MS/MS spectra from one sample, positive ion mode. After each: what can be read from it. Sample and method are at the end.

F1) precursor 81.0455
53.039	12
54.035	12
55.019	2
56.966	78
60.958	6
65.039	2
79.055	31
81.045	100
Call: Precursor loses HCN to 54.035. Fragments with one fitting formula: 54.035 C3H4N+, 53.039 C4H5+. RT = 0.1 min

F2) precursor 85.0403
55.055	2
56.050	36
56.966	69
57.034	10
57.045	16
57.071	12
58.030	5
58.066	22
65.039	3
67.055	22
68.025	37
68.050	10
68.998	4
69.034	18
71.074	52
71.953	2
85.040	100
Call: Tentative composition C3H5N2O+. The call may need more than this one scan. RT = 0.1 min

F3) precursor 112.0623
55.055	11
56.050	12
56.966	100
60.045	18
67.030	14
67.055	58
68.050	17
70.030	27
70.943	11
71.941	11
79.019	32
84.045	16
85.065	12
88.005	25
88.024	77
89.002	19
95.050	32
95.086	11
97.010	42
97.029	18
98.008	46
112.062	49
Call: Tentative composition C3H6N5+. The call may need more than this one scan. Some main peaks are unassigned, so the spectrum may be mixed. RT = 0.1 min

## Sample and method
Organism or sample type: Equus caballus
Health: equine metabolic syndrome (EMS treated group)
Method: dd-MS2 acquisition
Material: blood plasma
Project: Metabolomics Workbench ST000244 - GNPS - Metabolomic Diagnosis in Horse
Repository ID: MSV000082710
